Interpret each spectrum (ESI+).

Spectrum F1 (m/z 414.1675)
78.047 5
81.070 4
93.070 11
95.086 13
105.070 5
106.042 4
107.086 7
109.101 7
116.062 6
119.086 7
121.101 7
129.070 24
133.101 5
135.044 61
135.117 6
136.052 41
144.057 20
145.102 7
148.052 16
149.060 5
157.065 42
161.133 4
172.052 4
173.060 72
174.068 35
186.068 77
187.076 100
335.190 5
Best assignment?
Low-mass fragments fit 129.070 C10H9+, 95.086 C7H11+, 93.070 C7H9+. Retention 5.6 min.

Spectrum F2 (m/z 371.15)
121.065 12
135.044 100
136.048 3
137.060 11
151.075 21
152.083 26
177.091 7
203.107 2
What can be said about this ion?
Low-mass fragments fit 121.065 C8H9O+. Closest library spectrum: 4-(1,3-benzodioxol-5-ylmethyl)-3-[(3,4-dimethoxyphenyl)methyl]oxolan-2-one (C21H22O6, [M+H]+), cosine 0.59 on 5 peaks; too weak to name it. Retention 4.5 min.

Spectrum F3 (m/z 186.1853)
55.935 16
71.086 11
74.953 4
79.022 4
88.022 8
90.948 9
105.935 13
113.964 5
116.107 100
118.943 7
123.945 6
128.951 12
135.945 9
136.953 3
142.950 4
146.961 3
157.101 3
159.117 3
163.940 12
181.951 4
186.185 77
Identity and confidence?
Low-mass fragments fit 116.107 C6H14NO+, 71.086 C5H11+. Retention 4.2 min.

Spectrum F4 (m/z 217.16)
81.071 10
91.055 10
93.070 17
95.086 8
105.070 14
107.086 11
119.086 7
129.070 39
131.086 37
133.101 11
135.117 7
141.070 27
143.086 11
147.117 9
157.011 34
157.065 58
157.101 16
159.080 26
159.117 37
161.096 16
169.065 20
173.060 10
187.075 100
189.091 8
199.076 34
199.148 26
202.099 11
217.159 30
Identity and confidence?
Low-mass fragments fit 159.117 C12H15+, 131.086 C10H11+, 129.070 C10H9+. Retention 5.3 min.

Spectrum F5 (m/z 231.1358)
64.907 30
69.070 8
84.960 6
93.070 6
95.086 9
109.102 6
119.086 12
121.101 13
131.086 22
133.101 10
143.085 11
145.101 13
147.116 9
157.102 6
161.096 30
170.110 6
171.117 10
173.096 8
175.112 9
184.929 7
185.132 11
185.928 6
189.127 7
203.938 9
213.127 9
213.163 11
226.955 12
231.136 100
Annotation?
Low-mass fragments fit 133.101 C10H13+, 119.086 C9H11+, 95.086 C7H11+. Retention 4.2 min.

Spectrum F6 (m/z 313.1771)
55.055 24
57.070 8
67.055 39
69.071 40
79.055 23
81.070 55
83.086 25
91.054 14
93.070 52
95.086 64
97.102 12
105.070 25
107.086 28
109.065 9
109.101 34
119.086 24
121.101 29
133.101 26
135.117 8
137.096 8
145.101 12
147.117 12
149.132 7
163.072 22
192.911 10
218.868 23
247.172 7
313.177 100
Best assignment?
Low-mass fragments fit 95.086 C7H11+, 93.070 C7H9+, 81.070 C6H9+. Retention 5.2 min.

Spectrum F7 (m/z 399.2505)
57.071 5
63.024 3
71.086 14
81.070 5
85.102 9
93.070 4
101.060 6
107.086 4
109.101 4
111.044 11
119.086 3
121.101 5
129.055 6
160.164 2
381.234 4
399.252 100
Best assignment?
Low-mass fragments fit 111.044 C6H7O2+, 85.102 C6H13+, 71.086 C5H11+. Retention 4.6 min.

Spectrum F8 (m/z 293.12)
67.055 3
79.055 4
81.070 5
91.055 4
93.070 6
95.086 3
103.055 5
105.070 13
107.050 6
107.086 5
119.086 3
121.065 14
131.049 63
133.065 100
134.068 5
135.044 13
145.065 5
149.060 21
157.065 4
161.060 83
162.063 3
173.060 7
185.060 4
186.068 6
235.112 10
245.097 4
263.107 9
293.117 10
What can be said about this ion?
Low-mass fragments fit 121.065 C8H9O+, 107.050 C7H7O+, 105.070 C8H9+. Retention 5.6 min.

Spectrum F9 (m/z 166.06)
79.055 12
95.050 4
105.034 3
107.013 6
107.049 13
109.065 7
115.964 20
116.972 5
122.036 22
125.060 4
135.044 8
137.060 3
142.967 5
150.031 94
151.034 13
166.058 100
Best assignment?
No annotation. Retention 4.8 min.

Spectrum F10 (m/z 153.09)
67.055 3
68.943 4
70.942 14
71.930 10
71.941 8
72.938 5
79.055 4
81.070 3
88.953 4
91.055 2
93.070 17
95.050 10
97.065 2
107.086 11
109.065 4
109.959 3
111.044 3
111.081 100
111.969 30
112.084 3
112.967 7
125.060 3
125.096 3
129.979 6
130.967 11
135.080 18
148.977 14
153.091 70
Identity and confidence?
Low-mass fragments fit 135.080 C9H11O+, 111.081 C7H11O+, 93.070 C7H9+. Retention 4.4 min.

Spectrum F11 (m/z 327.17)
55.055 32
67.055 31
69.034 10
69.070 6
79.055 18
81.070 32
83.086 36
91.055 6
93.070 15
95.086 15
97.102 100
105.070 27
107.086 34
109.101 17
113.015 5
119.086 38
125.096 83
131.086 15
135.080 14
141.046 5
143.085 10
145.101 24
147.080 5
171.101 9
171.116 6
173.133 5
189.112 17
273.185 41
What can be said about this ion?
Low-mass fragments fit 125.096 C8H13O+, 119.086 C9H11+, 97.102 C7H13+. Retention 4.7 min.

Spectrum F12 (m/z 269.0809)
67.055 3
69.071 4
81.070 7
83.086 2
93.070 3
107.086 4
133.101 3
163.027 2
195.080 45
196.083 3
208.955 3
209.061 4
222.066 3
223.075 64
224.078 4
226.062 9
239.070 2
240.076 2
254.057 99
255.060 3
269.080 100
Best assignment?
Low-mass fragments fit 81.070 C6H9+. Retention 4.1 min.

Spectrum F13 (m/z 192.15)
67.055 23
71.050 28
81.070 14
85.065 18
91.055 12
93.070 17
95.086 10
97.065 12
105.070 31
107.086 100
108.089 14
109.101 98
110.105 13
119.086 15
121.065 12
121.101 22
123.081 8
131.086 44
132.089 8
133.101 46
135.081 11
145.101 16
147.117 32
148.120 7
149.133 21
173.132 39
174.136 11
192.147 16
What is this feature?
Low-mass fragments fit 133.101 C10H13+, 109.101 C8H13+, 107.086 C8H11+. Retention 5.1 min.

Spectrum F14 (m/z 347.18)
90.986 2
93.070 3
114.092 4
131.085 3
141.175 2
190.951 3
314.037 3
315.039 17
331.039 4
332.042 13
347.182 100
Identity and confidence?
Low-mass fragments fit 114.092 C6H12NO+, 93.070 C7H9+. Retention 3.6 min.

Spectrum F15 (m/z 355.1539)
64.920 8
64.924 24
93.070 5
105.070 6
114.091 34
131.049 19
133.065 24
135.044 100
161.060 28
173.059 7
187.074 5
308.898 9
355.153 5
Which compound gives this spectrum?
Low-mass fragments fit 114.091 C6H12NO+, 105.070 C8H9+. Retention 3.4 min.

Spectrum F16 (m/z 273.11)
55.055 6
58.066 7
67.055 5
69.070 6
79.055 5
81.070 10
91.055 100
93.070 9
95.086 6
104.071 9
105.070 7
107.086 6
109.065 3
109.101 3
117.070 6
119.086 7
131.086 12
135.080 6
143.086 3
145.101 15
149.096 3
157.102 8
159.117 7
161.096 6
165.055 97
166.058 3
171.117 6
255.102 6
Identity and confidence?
Low-mass fragments fit 145.101 C11H13+, 131.086 C10H11+, 91.055 C7H7+. Possible markers: 91.055 (benzyl or tropylium). Retention 4.8 min.

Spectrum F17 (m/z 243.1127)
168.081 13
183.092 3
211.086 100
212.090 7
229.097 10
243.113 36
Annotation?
Unassigned. Retention 4.1 min.

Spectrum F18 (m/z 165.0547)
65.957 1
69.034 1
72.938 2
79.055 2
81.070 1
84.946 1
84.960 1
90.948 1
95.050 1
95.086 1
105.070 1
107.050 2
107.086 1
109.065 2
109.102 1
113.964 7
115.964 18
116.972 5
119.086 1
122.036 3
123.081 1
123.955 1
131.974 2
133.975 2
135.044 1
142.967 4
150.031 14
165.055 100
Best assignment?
Low-mass fragments fit 109.065 C7H9O+, 107.050 C7H7O+, 79.055 C6H7+. Retention 4.9 min.

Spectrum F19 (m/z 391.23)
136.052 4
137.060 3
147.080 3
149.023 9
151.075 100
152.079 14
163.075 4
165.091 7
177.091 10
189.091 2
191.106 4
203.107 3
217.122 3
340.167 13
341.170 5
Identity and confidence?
No annotation. Retention 4.5 min.

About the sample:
Sample origin: Euphorbiaceae
MS platform: Q-Exactive Plus
Preparation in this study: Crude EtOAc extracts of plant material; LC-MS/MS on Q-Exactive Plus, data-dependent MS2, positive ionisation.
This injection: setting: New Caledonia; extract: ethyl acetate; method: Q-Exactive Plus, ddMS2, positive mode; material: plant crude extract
Title: New Caledonian Euphorbiaceae part2
